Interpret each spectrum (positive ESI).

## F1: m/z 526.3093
70-100%: [184.0719]
30-70%: [86.0971 [C5H12N+], 124.9981, 104.1073 [C5H14NO+]]
10-30%: [385.2722 [C18H42O6P+], 79.0559, 88.0375, 341.3066 [C21H41O3+], 93.0709 [C7H9+], 83.0873]
Result: Probably LPS 18:0, C24H48NO9P, as [M+H]+. A better scan would help confirm this. Confidence 0.71. Eluted at 3.6 min.

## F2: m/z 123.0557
70-100%: [80.0492 [C5H6N+], 123.0551 [precursor]]
10-30%: [96.0457 [C5H6NO+]]
0-10%: [91.0541, 78.0341 [C5H4N+], 80.0083]
Result: Likely Nicotinamide, NC(=O)c1cccnc1 (C6H6N2O, [M+H]+). Confidence 0.88. Eluted at 3.5 min.
Possible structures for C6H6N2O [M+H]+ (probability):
- Nicotinamide, NC(=O)c1cccnc1: 88%
- other: 12%

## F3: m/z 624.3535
70-100%: [184.0730]
30-70%: [439.3436 [C26H47O5+]]
10-30%: [86.0965 [C5H12N+], 124.9993, 98.9841 [H4O4P+], 440.3460]
0-10%: [99.0439 [C5H7O2+], 95.0855 [C7H11+], 441.3219 [C25H45O6+], 185.0777]
Result: Tentatively the lipid PS 23:1;O (C29H54NO11P, [M+H]+). Confidence 0.84. Eluted at 3.6 min.

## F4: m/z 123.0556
70-100%: [123.0551 [precursor]]
30-70%: [80.0488 [C5H6N+]]
10-30%: [96.0439 [C5H6NO+]]
0-10%: [78.0339 [C5H4N+], 106.0179, 79.0419, 81.0479, 83.0591]
Result: Likely Nicotinamide, NC(=O)c1cccnc1 (C6H6N2O, [M+H]+). Confidence 0.88. Eluted at 3.6 min.
Possible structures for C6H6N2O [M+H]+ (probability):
- Nicotinamide, NC(=O)c1cccnc1: 88%
- other: 12%

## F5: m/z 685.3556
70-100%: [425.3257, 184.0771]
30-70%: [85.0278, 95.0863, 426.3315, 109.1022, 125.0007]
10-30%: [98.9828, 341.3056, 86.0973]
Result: Low-mass fragments fit 109.1022 C8H13+, 95.0863 C7H11+, 86.0973 C5H12N+. Often a marker: 86.0973 (leucine or isoleucine immonium); isomers are possible. Formula: undetermined. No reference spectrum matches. Eluted at 3.7 min.

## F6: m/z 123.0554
70-100%: [123.0545 [precursor]]
30-70%: [80.0486 [C5H6N+]]
10-30%: [96.0450 [C5H6NO+]]
0-10%: [78.0325 [C5H4N+], 106.0315, 98.9402, 81.0457 [C4H5N2+], 105.0455 [C6H5N2+]]
Result: Likely Nicotinamide, NC(=O)c1cccnc1 (C6H6N2O, [M+H]+). Confidence 0.89. Eluted at 3.7 min.
Possible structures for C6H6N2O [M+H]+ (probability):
- Nicotinamide, NC(=O)c1cccnc1: 89%
- other: 11%

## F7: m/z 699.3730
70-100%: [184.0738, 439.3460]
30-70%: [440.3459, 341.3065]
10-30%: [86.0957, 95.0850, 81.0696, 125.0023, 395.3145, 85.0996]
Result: Low-mass fragments fit 86.0957 C5H12N+. Formula: undetermined. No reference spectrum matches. Eluted at 3.5 min.

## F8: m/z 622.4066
70-100%: [184.0742]
30-70%: [86.0960 [C5H12N+]]
10-30%: [124.9994, 439.3481, 622.4132 [precursor], 98.9839 [H4O4P+]]
0-10%: [95.0852 [C7H11+], 341.3077, 185.0752, 143.0083]
Result: Likely formula C31H61NO9P ([M]+, ion C31H61NO9P+). Likely class: Glycerophospholipids. Confidence 0.89. Eluted at 3.5 min.

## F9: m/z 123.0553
70-100%: [123.0554 [precursor]]
30-70%: [80.0500 [C5H6N+]]
10-30%: [96.0448 [C5H6NO+]]
0-10%: [81.0545, 78.0311, 79.0388, 96.0261, 106.0267, 80.0190, 99.9502]
Result: Likely Nicotinamide, NC(=O)c1cccnc1 (C6H6N2O, [M+H]+). A better scan would help confirm this. Confidence 0.82. Eluted at 3.5 min.
Possible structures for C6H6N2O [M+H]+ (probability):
- Nicotinamide, NC(=O)c1cccnc1: 82%
- Isonicotinamide, NC(=O)c1ccncc1: 5%
- other: 13%

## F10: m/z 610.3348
70-100%: [85.0284 [C4H5O2+], 184.0736]
30-70%: [425.3279 [C25H45O5+], 86.0967 [C5H12N+], 125.0001]
10-30%: [88.0391 [C3H6NO2+], 98.9848 [H4O4P+], 426.3296, 159.0642 [C7H11O4+], 341.3069 [C21H41O3+]]
Result: Tentatively the lipid PS 22:1;O (C28H52NO11P, [M+H]+). Confidence 0.79. Eluted at 3.5 min.

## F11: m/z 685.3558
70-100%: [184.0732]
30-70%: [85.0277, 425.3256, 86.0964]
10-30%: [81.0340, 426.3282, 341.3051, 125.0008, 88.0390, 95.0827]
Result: Low-mass fragments fit 88.0390 C3H6NO2+, 86.0964 C5H12N+. Formula: undetermined. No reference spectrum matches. Eluted at 3.6 min.

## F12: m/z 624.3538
70-100%: [184.0741]
30-70%: [86.0961 [C5H12N+], 125.0000]
10-30%: [439.3425 [C26H47O5+]]
0-10%: [185.0762, 440.3413, 441.3201 [C25H45O6+], 95.0868 [C7H11+], 341.3069 [C21H41O3+], 173.0816 [C8H13O4+]]
Result: Tentatively the lipid PS 23:1;O (C29H54NO11P, [M+H]+). Confidence 0.84. Eluted at 3.5 min.

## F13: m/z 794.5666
70-100%: [184.0739]
30-70%: [651.5375]
10-30%: [86.0960 [C5H12N+], 653.5522 [C43H73O4+], 341.3058 [C21H41O3+], 191.0706 [C11H11O3+], 185.0760, 395.3192, 91.0539 [C7H7+], 119.0844 [C9H11+]]
Result: Best ion formula, uncertain: C45H81NO8P+. Confidence 0.89. Eluted at 3.5 min.

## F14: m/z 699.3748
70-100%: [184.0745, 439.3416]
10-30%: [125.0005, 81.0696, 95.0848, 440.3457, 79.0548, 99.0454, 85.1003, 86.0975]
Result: Low-mass fragments fit 99.0454 C5H7O2+, 86.0975 C5H12N+, 85.1003 C6H13+, 79.0548 C6H7+. Ranked ion formulas (unconfirmed): C41H49F2N4O4+ 0.35; C38H50F3N4O5+ 0.32. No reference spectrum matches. Eluted at 3.5 min.

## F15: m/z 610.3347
70-100%: [184.0734]
30-70%: [86.0966 [C5H12N+], 85.0279 [C4H5O2+], 125.0000, 425.3273 [C25H45O5+]]
0-10%: [98.9837 [H4O4P+], 426.3321, 608.3920, 88.0388 [C3H6NO2+], 185.0778]
Result: Tentatively the lipid PS 22:1;O (C28H52NO11P, [M+H]+). Confidence 0.69. Eluted at 3.4 min.

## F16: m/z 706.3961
70-100%: [184.0740]
30-70%: [86.0965 [C5H12N+], 125.0010]
10-30%: [341.3042 [C21H41O3+], 85.1019 [C6H13+]]
0-10%: [521.3808 [C31H53O6+], 98.9819, 79.0540 [C6H7+], 81.0328 [C5H5O+], 91.0534 [C7H7+]]
Result: Likely formula C34H60NO12P ([M+H]+, ion C34H61NO12P+). Confidence 0.76. Eluted at 3.5 min.

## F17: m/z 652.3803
70-100%: [184.0744]
30-70%: [86.0961 [C5H12N+], 81.0695 [C6H9+]]
10-30%: [125.0007, 467.3775, 341.3053 [C21H41O3+]]
0-10%: [95.0860 [C7H11+], 185.0773, 214.1086 [C10H16NO4+], 98.9840 [H4O4P+]]
Result: Tentatively the lipid PS 25:1;O (C31H58NO11P, [M+H]+). Confidence 0.76. Eluted at 3.6 min.

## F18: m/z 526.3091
70-100%: [184.0737]
30-70%: [104.1070 [C5H14NO+], 125.0012, 86.0972 [C5H12N+]]
10-30%: [79.0527 [C6H7+], 524.3666, 341.3034 [C21H41O3+], 88.0385 [C3H6NO2+], 95.0830, 81.0699 [C6H9+]]
Result: Probably LPS 18:0, C24H48NO9P, as [M+H]+. A better scan would help confirm this. Confidence 0.72. Eluted at 3.4 min.

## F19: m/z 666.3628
70-100%: [184.0744]
30-70%: [341.3063 [C21H41O3+], 86.0965 [C5H12N+], 81.0333 [C5H5O+], 125.0000]
10-30%: [88.0389 [C3H6NO2+], 98.9844 [H4O4P+], 95.0489 [C6H7O+], 463.3463, 85.1005 [C6H13+]]
Result: Tentatively the lipid PS 25:2;O2 (C31H56NO12P, [M+H]+). Confidence 0.85. Eluted at 3.4 min.

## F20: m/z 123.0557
70-100%: [80.0495 [C5H6N+], 123.0552 [precursor]]
10-30%: [96.0443 [C5H6NO+]]
0-10%: [78.0352 [C5H4N+], 95.0592 [C5H7N2+], 81.0159, 96.0217]
Result: Likely Nicotinamide, NC(=O)c1cccnc1 (C6H6N2O, [M+H]+). Confidence 0.88. Eluted at 3.5 min.
Possible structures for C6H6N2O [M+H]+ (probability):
- Nicotinamide, NC(=O)c1cccnc1: 88%
- other: 12%

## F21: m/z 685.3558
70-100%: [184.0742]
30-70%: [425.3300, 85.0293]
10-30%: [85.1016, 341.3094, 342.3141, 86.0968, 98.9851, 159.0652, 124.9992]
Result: Low-mass fragments fit 86.0968 C5H12N+, 85.1016 C6H13+, 85.0293 C4H5O2+. Formula: undetermined. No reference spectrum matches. Eluted at 3.6 min.

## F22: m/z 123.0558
70-100%: [123.0567 [precursor], 80.0496 [C5H6N+]]
10-30%: [96.0447 [C5H6NO+], 78.0338 [C5H4N+], 107.0563]
0-10%: [92.9476, 79.0637, 105.0685]
Result: Likely Nicotinamide, NC(=O)c1cccnc1 (C6H6N2O, [M+H]+). Likely class: Pyridines and derivatives. Confidence 0.87. Eluted at 3.5 min.
Possible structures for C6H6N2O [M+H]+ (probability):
- Nicotinamide, NC(=O)c1cccnc1: 87%
- other: 13%

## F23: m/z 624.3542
70-100%: [184.0741]
10-30%: [439.3456 [C26H47O5+], 124.9997, 86.0964 [C5H12N+]]
0-10%: [185.0791, 440.3426, 99.0429 [C5H7O2+], 98.9840 [H4O4P+], 85.0316, 101.0225 [C4H5O3+]]
Result: Tentatively the lipid PS 23:1;O (C29H54NO11P, [M+H]+). Confidence 0.85. Eluted at 3.5 min.

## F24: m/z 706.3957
70-100%: [184.0744]
30-70%: [86.0961 [C5H12N+], 91.0540 [C7H7+]]
10-30%: [81.0335 [C5H5O+], 125.0002, 93.0698 [C7H9+], 88.0391 [C3H6NO2+], 81.0698 [C6H9+], 95.0847 [C7H11+], 341.3034 [C21H41O3+]]
Result: Likely formula C34H60NO12P ([M+H]+, ion C34H61NO12P+). Likely class: Glycerophospholipids. Confidence 0.76. Eluted at 3.5 min.

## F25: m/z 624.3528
70-100%: [184.0742]
30-70%: [125.0000, 86.0962 [C5H12N+]]
10-30%: [439.3486, 81.0704 [C6H9+], 98.9850 [H4O4P+], 95.0847 [C7H11+]]
0-10%: [341.3043 [C21H41O3+], 85.0277 [C4H5O2+], 85.0992]
Result: Tentatively the lipid PS 23:1;O (C29H54NO11P, [M+H]+). Confidence 0.84. Eluted at 3.6 min.

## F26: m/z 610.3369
70-100%: [184.0743, 85.0283 [C4H5O2+], 425.3260 [C25H45O5+]]
30-70%: [86.0970 [C5H12N+], 124.9994]
10-30%: [98.9838 [H4O4P+], 426.3332 [C21H49NO5P+], 88.0389 [C3H6NO2+], 95.0860 [C7H11+], 159.0658 [C7H11O4+]]
Result: Tentatively the lipid PS 22:1;O (C28H52NO11P, [M+H]+). A better scan would help confirm this. Confidence 0.80. Eluted at 3.5 min.

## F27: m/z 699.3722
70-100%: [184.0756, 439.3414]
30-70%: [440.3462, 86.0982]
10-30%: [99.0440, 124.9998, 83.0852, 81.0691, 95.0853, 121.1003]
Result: Low-mass fragments fit 83.0852 C6H11+. Ranked ion formulas (unconfirmed): C41H49F2N4O4+ 0.45; C38H50F3N4O5+ 0.43. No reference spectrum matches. Eluted at 3.4 min.

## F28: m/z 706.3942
70-100%: [184.0739]
30-70%: [86.0976 [C5H12N+]]
10-30%: [521.3866 [C31H53O6+], 117.0705 [C9H9+], 341.3062 [C21H41O3+], 91.0542 [C7H7+], 125.0015, 81.0321 [C5H5O+], 522.3922]
0-10%: [95.0862 [C7H11+]]
Result: Likely formula C34H60NO12P ([M+H]+, ion C34H61NO12P+). Confidence 0.76. Eluted at 3.5 min.

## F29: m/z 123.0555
70-100%: [123.0560 [precursor], 80.0497 [C5H6N+]]
10-30%: [96.0434 [C5H6NO+]]
0-10%: [80.0255, 83.0595]
Result: Likely Nicotinamide, NC(=O)c1cccnc1 (C6H6N2O, [M+H]+). Likely class: Pyridines and derivatives. Confidence 0.89. Eluted at 3.6 min.
Possible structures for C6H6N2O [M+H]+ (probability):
- Nicotinamide, NC(=O)c1cccnc1: 89%
- Isonicotinamide, NC(=O)c1ccncc1: 6%
- other: 5%

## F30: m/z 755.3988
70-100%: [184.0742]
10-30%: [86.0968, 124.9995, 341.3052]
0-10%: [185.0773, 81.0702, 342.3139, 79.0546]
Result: Low-mass fragments fit 86.0968 C5H12N+, 81.0702 C6H9+. Formula: undetermined. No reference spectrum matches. Eluted at 3.6 min.

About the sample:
Instrument: maXis
Run type: blank
Dataset: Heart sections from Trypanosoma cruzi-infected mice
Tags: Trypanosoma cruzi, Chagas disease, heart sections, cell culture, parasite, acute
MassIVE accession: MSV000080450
